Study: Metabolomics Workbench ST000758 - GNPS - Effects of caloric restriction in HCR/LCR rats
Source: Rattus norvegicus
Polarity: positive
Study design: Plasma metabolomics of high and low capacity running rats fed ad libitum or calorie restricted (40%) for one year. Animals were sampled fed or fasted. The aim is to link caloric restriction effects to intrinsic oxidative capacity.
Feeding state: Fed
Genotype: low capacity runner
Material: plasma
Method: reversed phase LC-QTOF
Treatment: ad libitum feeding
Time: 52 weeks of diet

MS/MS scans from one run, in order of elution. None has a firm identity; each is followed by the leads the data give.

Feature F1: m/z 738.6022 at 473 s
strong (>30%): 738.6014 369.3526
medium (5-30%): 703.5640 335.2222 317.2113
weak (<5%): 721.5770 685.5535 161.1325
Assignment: Tentatively CCCCCC(O)C=CC1C(O)CC(=O)C1CC=CCCCC(=O)OC1CCC2(C)C(=CCC3C2CCC2(C)C(C(C)CCCC(C)C)CCC32)C1 or a related isomer (C47H76O5, [M+NH4]+). Likely class: Steroids and steroid derivatives.
Fragment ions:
- 738.6014 C47H80NO5+ precursor
- 721.5770 C47H77O5+
- 703.5640 C47H75O4+
- 685.5535 C47H73O3+
- 369.3526 C27H45+
- 335.2222 C20H31O4+
- 317.2113 C20H29O3+
Ranked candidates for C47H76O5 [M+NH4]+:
- CCCCCC(O)C=CC1C(O)CC(=O)C1CC=CCCCC(=O)OC1CCC2(C)C(=CCC3C2CCC2(C)C(C(C)CCCC(C)C)CCC32)C1, p=0.30
- not listed, p=0.70

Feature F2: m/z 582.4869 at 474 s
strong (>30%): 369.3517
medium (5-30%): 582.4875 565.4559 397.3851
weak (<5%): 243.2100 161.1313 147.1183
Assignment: Likely formula C38H60O3 ([M+NH4]+, ion C38H64NO3+).
Fragment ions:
- 582.4875 C38H64NO3+ precursor
- 397.3851 C29H49+
- 369.3517 C27H45+
- 147.1183 C11H15+
Ranked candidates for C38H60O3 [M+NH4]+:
- CC(C)CCCC(C)C1CCC2C3CC=C4CC(OC(=O)C56CC7CC(CC(C7)C5O)C6)CCC4(C)C3CCC12C (in silico), p=0.07
- CCCCCCc1ccc(C(=O)OC2CCC3(C)C(=CCC4C3CCC3(C)C(C(C)CCCC(C)C)CCC43)C2)o1 (in silico), p=0.04
- not listed, p=0.89

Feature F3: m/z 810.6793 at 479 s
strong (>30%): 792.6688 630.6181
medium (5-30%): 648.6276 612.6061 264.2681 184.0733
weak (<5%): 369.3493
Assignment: A weak lead: HexCer 42:2;O2, C48H91NO8, [M+H]+.
Fragment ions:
- 792.6688 C48H90NO7+
- 648.6276 C42H82NO3+
- 630.6181 C42H80NO2+
- 264.2681 C18H34N+
- 184.0733 C9H12O4+•

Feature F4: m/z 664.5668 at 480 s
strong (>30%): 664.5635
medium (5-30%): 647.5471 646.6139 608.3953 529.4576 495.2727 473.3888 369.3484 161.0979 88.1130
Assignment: Fragments with one fitting formula: 88.1130 C5H14N+. Formula: undetermined. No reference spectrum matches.

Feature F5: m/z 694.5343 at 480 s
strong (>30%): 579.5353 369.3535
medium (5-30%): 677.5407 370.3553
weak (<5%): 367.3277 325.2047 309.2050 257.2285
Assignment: Tentative composition C37H77NO8P+. Another ion of the same compound would help confirm this.

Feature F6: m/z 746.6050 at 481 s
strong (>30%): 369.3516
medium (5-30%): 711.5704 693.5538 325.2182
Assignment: Likely the lipid CE 22:6;O2 (C49H76O4, [M+NH4]+).
Fragment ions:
- 711.5704 C49H75O3+
- 369.3516 C27H45+
- 325.2182 C22H29O2+

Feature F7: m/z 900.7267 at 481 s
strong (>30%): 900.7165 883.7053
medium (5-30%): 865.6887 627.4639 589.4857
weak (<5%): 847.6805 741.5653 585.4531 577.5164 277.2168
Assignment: Tentative composition C55H98NO8+. Another ion of the same compound would help confirm this.
Fragment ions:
- 883.7053 C55H95O8+
- 865.6887 C55H93O7+
- 847.6805 C55H91O6+
- 741.5653 C46H77O7+
- 627.4639 C39H63O6+
- 589.4857 C37H65O5+
- 585.4531 C37H61O5+
- 277.2168 C18H29O2+

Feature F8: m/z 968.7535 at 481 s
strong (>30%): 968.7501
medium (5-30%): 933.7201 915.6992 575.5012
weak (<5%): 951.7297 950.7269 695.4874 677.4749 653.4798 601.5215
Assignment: Precursor loses NH3 to 951.7297, H2O + NH3 to 933.7201. Formula: undetermined. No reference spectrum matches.

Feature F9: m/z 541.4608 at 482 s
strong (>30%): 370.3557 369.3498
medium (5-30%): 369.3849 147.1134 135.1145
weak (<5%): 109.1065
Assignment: Tentative composition C36H61O3+. This scan alone may not settle the call.

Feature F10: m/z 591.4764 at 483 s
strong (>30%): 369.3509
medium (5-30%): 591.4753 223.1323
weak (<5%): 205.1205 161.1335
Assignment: Tentatively Cc1ccc(OCCCCCC(=O)OC2CCC3(C)C(=CCC4C3CCC3(C)C(C(C)CCCC(C)C)CCC43)C2)cc1 or a related isomer (C40H62O3, [M+H]+).
Fragment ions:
- 591.4753 C40H63O3+ precursor
- 369.3509 C27H45+
- 223.1323 C13H19O3+
Ranked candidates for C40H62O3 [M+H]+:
- Cc1ccc(OCCCCCC(=O)OC2CCC3(C)C(=CCC4C3CCC3(C)C(C(C)CCCC(C)C)CCC43)C2)cc1, p=0.23
- CCCCCCOc1ccc(C(=O)OC2CCC3(C)C(=CCC4C3CCC3(C)C(C(C)CCCC(C)C)CCC43)C2)cc1, p=0.20
- CCCCCCCCC1CCC2C3CC=C4CC(OC(=O)Oc5ccc(CCCCCC)cc5)CCC4(C)C3CCC12C, p=0.08
- CCCCCCOc1ccccc1C(=O)OC1CCC2(C)C(=CCC3C2CCC2(C)C(C(C)CCCC(C)C)CCC32)C1, p=0.05
- not listed, p=0.44

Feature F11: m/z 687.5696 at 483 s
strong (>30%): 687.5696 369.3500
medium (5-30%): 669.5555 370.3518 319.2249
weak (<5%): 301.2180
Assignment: Tentative composition C47H75O3+. This scan alone may not settle the call.

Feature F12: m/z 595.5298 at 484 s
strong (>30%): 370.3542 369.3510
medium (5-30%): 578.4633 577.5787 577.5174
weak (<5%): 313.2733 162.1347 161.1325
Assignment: Tentative composition C37H71O5+. Some main peaks are unassigned, so the spectrum may be mixed.

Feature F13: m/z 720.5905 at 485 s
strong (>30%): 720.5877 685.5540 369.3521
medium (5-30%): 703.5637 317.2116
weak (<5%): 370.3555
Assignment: [M+NH4]+ of C47H74O4; best candidate, uncertain: CCCCCC(O)C=CC1C(=O)C=CC1CC=CCCCC(=O)OC1CCC2(C)C(=CCC3C2CCC2(C)C(C(C)CCCC(C)C)CCC32)C1.
Fragment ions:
- 720.5877 C47H78NO4+ precursor
- 703.5637 C47H75O4+
- 685.5540 C47H73O3+
- 369.3521 C27H45+
- 317.2116 C20H29O3+
Ranked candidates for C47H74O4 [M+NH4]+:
- CCCCCC(O)C=CC1C(=O)C=CC1CC=CCCCC(=O)OC1CCC2(C)C(=CCC3C2CCC2(C)C(C(C)CCCC(C)C)CCC32)C1, p=0.60
- not listed, p=0.40

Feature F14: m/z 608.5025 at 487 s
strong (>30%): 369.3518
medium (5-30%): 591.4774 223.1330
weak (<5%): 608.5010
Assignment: Tentatively Cc1ccc(OCCCCCC(=O)OC2CCC3(C)C(=CCC4C3CCC3(C)C(C(C)CCCC(C)C)CCC43)C2)cc1 or a related isomer (C40H62O3, [M+NH4]+). Likely class: Steroids and steroid derivatives.
Fragment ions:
- 608.5010 C40H66NO3+ precursor
- 591.4774 C40H63O3+
- 369.3518 C27H45+
- 223.1330 C13H19O3+
Ranked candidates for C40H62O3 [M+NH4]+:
- CCCCCCOc1ccc(C(=O)OC2CCC3(C)C(=CCC4C3CCC3(C)C(C(C)CCCC(C)C)CCC43)C2)cc1, p=0.30
- Cc1ccc(OCCCCCC(=O)OC2CCC3(C)C(=CCC4C3CCC3(C)C(C(C)CCCC(C)C)CCC43)C2)cc1, p=0.20
- CCCCCCCCC1CCC2C3CC=C4CC(OC(=O)Oc5ccc(CCCCCC)cc5)CCC4(C)C3CCC12C, p=0.07
- CCCCCCOc1ccccc1C(=O)OC1CCC2(C)C(=CCC3C2CCC2(C)C(C(C)CCCC(C)C)CCC32)C1, p=0.04
- not listed, p=0.39

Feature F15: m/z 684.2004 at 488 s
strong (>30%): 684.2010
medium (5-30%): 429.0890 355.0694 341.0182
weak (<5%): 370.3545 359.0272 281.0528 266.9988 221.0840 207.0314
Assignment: Likely siloxane background ion.

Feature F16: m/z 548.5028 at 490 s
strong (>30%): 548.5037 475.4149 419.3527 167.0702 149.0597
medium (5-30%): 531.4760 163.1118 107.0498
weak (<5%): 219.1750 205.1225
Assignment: [M+NH4]+ of C35H62O3; probably Irganox 1076, CCCCCCCCCCCCCCCCCCOC(=O)CCc1cc(C(C)(C)C)c(O)c(C(C)(C)C)c1 or a near isomer.
Fragment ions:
- 548.5037 C35H66NO3+ precursor
- 531.4760 C35H63O3+
- 475.4149 C31H55O3+
- 419.3527 C27H47O3+
- 219.1750 C15H23O+
- 205.1225 C13H17O2+
- 167.0702 C9H11O3+
- 163.1118 C11H15O+
- 149.0597 C9H9O2+
- 107.0498 C7H7O+
Ranked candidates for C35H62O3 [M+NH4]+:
- Irganox 1076, CCCCCCCCCCCCCCCCCCOC(=O)CCc1cc(C(C)(C)C)c(O)c(C(C)(C)C)c1, p=0.39
- octadecyl 3-(2,3-ditert-butyl-4-hydroxyphenyl)propanoate, CCCCCCCCCCCCCCCCCCOC(=O)CCc1ccc(O)c(C(C)(C)C)c1C(C)(C)C, p=0.03
- not listed, p=0.58

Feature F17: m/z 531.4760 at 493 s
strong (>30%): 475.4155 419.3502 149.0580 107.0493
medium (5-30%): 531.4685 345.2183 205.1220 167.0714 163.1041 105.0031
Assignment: Tentative composition C35H63O3+. This scan alone may not settle the call.
Fragment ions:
- 475.4155 C31H55O3+
- 205.1220 C13H17O2+
- 167.0714 C9H11O3+
- 107.0493 C7H7O+

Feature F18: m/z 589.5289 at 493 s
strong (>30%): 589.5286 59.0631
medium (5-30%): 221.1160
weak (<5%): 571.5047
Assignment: Ion formula C37H69N2O3+; adduct and structure open. Another ion of the same compound would help confirm this.

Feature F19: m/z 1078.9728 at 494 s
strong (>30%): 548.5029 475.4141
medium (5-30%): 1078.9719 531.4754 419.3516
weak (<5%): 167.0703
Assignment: Tentative composition C70H128NO6+. Another ion of the same compound would help confirm this. Some main peaks are unassigned, so the spectrum may be mixed.

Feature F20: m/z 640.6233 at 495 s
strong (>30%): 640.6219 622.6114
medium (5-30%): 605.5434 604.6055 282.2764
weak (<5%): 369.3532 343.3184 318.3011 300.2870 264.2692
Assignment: A weak lead: Cer 40:0;O3, C40H81NO4, [M+H]+. This scan alone may not settle the call.
Fragment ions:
- 640.6219 C40H82NO4+ precursor
- 622.6114 C40H80NO3+
- 604.6055 C40H78NO2+
- 318.3011 C18H40NO3+
- 264.2692 C18H34N+

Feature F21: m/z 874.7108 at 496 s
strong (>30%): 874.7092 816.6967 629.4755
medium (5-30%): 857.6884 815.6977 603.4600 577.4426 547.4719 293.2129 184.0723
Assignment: Ion formula C53H96NO8+; adduct and structure open. This scan alone may not settle the call.

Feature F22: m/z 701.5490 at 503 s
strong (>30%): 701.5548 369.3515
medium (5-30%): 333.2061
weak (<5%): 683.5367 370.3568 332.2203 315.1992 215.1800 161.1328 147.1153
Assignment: Likely the lipid CE 18:3;O2 (C45H74O4, [M+Na]+). Another ion of the same compound would help confirm this.
Fragment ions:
- 701.5548 C45H74NaO4+ precursor
- 683.5367 C45H72NaO3+
- 215.1800 C16H23+
- 161.1328 C12H17+

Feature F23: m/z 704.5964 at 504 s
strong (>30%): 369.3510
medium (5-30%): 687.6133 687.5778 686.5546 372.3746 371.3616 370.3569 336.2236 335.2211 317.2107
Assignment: Tentative composition C47H78NO3+.
Fragment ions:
- 369.3510 C27H45+
- 317.2107 C20H29O3+

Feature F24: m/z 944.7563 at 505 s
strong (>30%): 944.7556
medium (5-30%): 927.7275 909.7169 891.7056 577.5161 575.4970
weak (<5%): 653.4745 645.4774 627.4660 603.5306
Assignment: Tentative composition C57H102NO9+.
Fragment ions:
- 944.7556 C57H102NO9+ precursor
- 927.7275 C57H99O9+
- 909.7169 C57H97O8+
- 891.7056 C57H95O7+
- 645.4774 C39H65O7+
- 627.4660 C39H63O6+

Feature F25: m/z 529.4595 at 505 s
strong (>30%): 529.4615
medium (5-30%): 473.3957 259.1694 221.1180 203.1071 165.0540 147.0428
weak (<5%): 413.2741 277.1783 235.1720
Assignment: Tentatively CCCCCCCCCCCCCCCCCCOC(=O)C=Cc1cc(C(C)(C)C)c(O)c(C(C)(C)C)c1 or a related isomer (C35H60O3, [M+H]+). This scan alone may not settle the call.
Fragment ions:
- 529.4615 C35H61O3+ precursor
- 259.1694 C17H23O2+
- 221.1180 C13H17O3+
- 203.1071 C13H15O2+
Ranked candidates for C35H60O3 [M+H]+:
- CCCCCCCCCCCCCCCCCCOC(=O)C=Cc1cc(C(C)(C)C)c(O)c(C(C)(C)C)c1, p=0.60
- not listed, p=0.40

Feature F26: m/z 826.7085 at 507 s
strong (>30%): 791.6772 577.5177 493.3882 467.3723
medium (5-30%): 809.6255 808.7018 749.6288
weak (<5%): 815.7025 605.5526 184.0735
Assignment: Tentative composition C49H96NO8+. This scan alone may not settle the call.
Fragment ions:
- 808.7018 C49H94NO7+
- 791.6772 C49H91O7+
- 749.6288 C46H85O7+
- 605.5526 C39H73O4+
- 577.5177 C37H69O4+
- 467.3723 C28H51O5+

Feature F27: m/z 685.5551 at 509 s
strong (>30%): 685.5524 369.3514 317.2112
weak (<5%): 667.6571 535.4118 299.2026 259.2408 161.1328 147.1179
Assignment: Tentative composition C47H73O3+.
Fragment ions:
- 685.5524 C47H73O3+ precursor
- 369.3514 C27H45+
- 317.2112 C20H29O3+
- 161.1328 C12H17+
Ranked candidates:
- CCCCCC(O)C=CC1C(=O)C=CC1CC=CCCCC(=O)OC1CCC2(C)C(=CCC3C2CCC2(C)C(C(C)CCCC(C)C)CCC32)C1 as [M+H-H2O]+, p=0.12
- CCCCCC=CC=C1C(=O)C=CC1CC=CCCCC(=O)OC1CCC2(C)C(=CCC3C2CCC2(C)C(C(C)CCCC(C)C)CCC32)C1 as [M+H]+ (in silico), p=0.05
- CCCCCC(O)C=CC1C(O)CC(=O)C1CC=CCCCC(=O)OC1CCC2(C)C(=CCC3C2CCC2(C)C(C(C)CCCC(C)C)CCC32)C1 as [M+H-2H2O]+, p=0.05
- not listed, p=0.78

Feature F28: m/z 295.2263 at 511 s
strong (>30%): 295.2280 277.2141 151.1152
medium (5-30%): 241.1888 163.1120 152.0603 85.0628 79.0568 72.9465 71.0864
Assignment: Likely formula C18H30O3 ([M+H]+, ion C18H31O3+).

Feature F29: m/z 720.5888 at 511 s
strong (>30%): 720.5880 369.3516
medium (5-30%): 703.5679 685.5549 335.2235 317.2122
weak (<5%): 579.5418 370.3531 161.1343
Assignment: Precursor loses NH3 to 703.5679, H2O + NH3 to 685.5549. Formula: undetermined. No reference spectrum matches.

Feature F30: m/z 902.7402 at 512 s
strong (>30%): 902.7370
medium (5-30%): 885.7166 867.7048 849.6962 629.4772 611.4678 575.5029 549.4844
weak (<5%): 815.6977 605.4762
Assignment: Precursor loses NH3 to 885.7166, H2O + NH3 to 867.7048. Formula: undetermined. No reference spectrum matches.
